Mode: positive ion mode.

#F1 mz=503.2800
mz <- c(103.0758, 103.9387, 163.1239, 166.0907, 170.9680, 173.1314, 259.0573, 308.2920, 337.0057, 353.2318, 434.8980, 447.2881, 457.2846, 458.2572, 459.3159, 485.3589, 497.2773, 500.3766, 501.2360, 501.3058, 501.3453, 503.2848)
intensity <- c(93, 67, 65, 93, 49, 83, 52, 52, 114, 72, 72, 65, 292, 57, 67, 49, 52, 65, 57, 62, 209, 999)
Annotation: Neutral losses: CH3NO to 458.2572. By mass alone: 173.1314 C13H17+, 103.0758 C5H11O2+. No confident formula. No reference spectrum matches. It comes off at 9.5 min.

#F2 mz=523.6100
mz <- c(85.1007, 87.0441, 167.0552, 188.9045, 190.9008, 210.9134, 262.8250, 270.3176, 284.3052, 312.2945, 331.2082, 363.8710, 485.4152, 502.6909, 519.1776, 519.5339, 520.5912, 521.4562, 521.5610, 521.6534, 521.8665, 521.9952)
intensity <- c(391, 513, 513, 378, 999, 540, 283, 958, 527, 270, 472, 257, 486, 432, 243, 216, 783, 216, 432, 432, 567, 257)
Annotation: By mass alone: 87.0441 C4H7O2+, 85.1007 C6H13+. No confident formula. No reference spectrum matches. It comes off at 8.6 min.

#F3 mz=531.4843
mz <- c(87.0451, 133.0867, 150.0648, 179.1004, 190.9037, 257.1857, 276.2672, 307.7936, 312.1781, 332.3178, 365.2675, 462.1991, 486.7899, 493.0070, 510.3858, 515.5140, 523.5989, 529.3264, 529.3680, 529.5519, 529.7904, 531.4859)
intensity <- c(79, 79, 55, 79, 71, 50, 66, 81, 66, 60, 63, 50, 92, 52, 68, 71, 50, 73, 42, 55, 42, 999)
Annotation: Ion formula C32H64N2NaO2+; adduct and structure open. This ion alone may not settle the call. It comes off at 9.7 min.

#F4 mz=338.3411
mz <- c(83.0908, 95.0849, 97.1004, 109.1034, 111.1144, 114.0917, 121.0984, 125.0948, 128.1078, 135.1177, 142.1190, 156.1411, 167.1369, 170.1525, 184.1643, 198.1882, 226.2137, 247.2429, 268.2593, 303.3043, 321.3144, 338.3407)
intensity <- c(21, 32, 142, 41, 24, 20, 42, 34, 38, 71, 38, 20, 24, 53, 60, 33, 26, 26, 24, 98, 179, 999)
assignment <- c(NA, "C7H11+", "C7H13+", NA, NA, "C6H12NO+", NA, "C8H13O+", NA, NA, NA, NA, NA, "C10H20NO+", NA, NA, NA, NA, NA, "C22H39+ (H2O + NH3 lost)", "C22H41O+ (NH3 lost)", "C22H44NO+ (precursor)")
Annotation: A weak lead: FA 22:1 amide, C22H43NO, [M+H]+. Confidence 0.58. It comes off at 8.4 min.

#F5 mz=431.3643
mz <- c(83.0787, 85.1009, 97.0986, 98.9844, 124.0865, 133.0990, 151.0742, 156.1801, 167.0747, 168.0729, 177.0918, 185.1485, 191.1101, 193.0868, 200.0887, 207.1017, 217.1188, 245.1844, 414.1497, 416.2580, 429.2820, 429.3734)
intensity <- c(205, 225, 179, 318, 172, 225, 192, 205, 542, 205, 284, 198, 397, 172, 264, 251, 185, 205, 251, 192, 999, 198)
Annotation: Ion formula C30H48Na+; adduct and structure open. This ion alone may not settle the call. It comes off at 9.2 min.

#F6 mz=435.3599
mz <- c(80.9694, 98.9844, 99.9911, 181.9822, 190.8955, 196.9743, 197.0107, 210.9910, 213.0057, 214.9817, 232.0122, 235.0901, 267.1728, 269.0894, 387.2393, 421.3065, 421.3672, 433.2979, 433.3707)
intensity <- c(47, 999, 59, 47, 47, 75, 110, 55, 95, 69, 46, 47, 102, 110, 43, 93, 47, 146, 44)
assignment <- c(NA, "H4O4P+", NA, NA, NA, NA, NA, NA, NA, NA, NA, NA, "C12H28O4P+", NA, NA, NA, NA, NA, NA)
Annotation: [M+H]+ of C24H51O4P; best candidate, uncertain: Tris(2-ethylhexyl)phosphate, CCCCC(CC)COP(=O)(OCC(CC)CCCC)OCC(CC)CCCC. Class: Organic phosphoric acids and derivatives. Confidence 0.61. It comes off at 8.5 min.
Chance of each structure for C24H51O4P [M+H]+: Tris(2-ethylhexyl)phosphate, CCCCC(CC)COP(=O)(OCC(CC)CCCC)OCC(CC)CCCC (0.61); dodecyl dihexyl phosphate, CCCCCCCCCCCCOP(=O)(OCCCCCC)OCCCCCC (0.08); trioctyl phosphate, CCCCCCCCOP(=O)(OCCCCCCCC)OCCCCCCCC (0.06); didodecyl hydrogen phosphate, CCCCCCCCCCCCOP(=O)(O)OCCCCCCCCCCCC (0.03); not listed (0.22)

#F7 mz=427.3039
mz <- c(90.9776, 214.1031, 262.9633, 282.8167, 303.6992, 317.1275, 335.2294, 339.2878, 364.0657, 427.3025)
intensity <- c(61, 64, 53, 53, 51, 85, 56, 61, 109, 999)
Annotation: Best ion formula, uncertain: C22H44NaO6+. A better scan would help confirm this. It comes off at 9.4 min.

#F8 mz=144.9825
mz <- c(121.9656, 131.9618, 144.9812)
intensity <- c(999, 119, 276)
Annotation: Likely inorganic or metal-containing ion. Confidence 0.80. It comes off at 9.8 min.

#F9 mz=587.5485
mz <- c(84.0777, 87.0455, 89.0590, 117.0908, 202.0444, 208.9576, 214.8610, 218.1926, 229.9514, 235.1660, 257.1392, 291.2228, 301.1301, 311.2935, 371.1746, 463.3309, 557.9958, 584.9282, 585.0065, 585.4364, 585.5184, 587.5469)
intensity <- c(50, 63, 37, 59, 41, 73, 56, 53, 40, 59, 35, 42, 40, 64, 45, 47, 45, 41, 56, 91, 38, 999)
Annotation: Best ion formula, uncertain: C36H72N2NaO2+. This ion alone may not settle the call. It comes off at 8.9 min.

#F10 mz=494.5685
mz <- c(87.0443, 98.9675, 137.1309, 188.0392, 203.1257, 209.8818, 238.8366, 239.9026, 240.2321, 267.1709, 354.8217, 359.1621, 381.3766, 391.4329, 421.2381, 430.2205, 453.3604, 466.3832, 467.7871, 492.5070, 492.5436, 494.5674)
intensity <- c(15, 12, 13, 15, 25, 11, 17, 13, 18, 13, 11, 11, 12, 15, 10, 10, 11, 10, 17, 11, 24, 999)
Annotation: Best ion formula, uncertain: C34H72N+. A better scan would help confirm this. It comes off at 9.2 min.

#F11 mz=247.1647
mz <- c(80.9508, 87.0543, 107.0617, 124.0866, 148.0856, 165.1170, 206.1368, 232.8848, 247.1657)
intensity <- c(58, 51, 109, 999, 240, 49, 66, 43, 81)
assignment <- c(NA, NA, NA, "C6H10N3+", "C8H10N3+ (C4H9N3 lost)", NA, NA, NA, "C12H19N6+ (precursor)")
Annotation: Best ion formula, uncertain: C12H19N6+. Confidence 0.74. It comes off at 9.6 min.

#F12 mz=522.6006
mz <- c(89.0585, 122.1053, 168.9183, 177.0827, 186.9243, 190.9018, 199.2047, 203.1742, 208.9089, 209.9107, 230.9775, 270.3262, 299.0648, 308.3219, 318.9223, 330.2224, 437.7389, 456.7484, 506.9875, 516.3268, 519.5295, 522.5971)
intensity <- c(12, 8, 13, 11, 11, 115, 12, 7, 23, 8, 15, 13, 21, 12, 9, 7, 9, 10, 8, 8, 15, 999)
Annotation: Best ion formula, uncertain: C36H76N+. A better scan would help confirm this. It comes off at 9.2 min.

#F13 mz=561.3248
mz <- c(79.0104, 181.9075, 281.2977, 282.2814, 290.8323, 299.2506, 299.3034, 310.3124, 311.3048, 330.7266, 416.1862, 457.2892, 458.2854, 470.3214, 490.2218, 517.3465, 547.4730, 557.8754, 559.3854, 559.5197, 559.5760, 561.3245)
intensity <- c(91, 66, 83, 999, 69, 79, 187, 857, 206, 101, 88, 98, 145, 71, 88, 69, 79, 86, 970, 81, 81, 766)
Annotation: No confident formula. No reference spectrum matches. It comes off at 9.3 min.

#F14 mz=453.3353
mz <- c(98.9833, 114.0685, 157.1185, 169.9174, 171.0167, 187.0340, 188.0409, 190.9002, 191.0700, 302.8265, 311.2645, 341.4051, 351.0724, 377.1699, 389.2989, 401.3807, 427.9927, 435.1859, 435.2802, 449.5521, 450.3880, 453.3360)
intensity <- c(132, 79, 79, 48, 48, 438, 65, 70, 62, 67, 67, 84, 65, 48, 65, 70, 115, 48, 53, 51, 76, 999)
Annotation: Ion formula C30H45O3+; adduct and structure open. A better scan would help confirm this. It comes off at 9.1 min.

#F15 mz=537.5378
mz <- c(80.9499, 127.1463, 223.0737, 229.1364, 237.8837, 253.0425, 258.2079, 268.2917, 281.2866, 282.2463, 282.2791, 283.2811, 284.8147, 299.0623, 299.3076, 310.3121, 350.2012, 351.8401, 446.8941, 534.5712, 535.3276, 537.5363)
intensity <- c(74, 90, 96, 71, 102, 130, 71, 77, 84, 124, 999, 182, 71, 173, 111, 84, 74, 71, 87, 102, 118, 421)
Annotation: Best ion formula, uncertain: C34H69N2O2+. It comes off at 9.3 min.

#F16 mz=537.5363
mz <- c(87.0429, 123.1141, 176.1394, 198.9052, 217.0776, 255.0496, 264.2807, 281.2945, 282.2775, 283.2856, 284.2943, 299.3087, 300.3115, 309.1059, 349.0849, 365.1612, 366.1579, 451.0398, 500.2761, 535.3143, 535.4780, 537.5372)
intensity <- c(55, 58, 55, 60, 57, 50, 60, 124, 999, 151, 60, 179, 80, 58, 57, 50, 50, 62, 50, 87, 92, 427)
assignment <- c("C4H7O2+", NA, NA, NA, NA, NA, NA, "C18H37N2+", "C18H36NO+", NA, "C18H38NO+", NA, NA, NA, NA, NA, NA, NA, NA, NA, NA, "C34H69N2O2+ (precursor)")
Annotation: Best ion formula, uncertain: C34H69N2O2+. Class: Fatty Acyls. Confidence 0.60. It comes off at 8.9 min.
Chance of each structure for C34H68N2O2 [M+H]+: N-[2-(hexadecanoylamino)ethyl]hexadecanamide, CCCCCCCCCCCCCCCC(=O)NCCNC(=O)CCCCCCCCCCCCCCC (0.37); not listed (0.63)

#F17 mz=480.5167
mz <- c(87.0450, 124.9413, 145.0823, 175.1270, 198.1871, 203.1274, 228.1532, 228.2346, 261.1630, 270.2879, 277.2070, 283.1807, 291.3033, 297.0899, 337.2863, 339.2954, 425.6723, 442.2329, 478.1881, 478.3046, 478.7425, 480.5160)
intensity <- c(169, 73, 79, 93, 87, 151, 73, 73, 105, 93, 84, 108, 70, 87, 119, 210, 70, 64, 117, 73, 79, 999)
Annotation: Best ion formula, uncertain: C32H66NO+. A better scan would help confirm this. It comes off at 9.5 min.

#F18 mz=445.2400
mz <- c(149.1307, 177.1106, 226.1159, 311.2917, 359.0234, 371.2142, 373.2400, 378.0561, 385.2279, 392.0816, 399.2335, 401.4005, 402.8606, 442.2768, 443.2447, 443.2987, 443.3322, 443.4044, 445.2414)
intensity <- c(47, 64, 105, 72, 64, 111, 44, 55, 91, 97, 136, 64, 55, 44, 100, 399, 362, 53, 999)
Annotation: Best ion formula, uncertain: C27H30FN4O+. A better scan would help confirm this. It comes off at 9.6 min.

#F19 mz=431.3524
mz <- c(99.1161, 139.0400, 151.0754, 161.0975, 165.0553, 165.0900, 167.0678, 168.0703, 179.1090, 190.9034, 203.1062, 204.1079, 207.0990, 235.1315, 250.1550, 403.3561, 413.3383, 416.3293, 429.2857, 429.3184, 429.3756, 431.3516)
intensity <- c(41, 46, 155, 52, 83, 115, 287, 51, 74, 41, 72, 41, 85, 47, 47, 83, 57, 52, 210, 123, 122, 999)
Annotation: Best ion formula, uncertain: C28H47O3+. It comes off at 9.2 min.

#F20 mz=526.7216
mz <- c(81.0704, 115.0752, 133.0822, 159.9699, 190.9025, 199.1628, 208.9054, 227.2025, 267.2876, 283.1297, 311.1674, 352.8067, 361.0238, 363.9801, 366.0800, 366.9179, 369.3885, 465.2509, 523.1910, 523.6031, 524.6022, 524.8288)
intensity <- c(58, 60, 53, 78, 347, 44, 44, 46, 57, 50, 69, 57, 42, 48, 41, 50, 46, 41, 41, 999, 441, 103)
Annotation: Likely inorganic or metal-containing ion. Confidence 0.80. It comes off at 9.3 min.

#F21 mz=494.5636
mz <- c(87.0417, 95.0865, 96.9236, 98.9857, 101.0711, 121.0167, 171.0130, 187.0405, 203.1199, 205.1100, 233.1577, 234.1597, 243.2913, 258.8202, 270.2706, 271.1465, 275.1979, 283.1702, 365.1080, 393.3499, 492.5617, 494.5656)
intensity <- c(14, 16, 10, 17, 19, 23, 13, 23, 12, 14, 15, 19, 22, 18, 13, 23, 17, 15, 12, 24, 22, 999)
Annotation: Best ion formula, uncertain: C34H72N+. A better scan would help confirm this. It comes off at 8.7 min.

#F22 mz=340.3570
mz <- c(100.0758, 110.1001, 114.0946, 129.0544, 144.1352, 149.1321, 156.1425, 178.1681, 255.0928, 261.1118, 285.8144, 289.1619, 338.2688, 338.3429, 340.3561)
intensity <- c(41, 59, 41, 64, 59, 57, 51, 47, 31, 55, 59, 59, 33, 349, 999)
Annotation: Best ion formula, uncertain: C22H46NO+. It comes off at 8.9 min.

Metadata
Acquired on: maXis
Study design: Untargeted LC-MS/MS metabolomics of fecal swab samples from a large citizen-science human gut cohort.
Run type: blank
Title: AmericanGut3K dataset
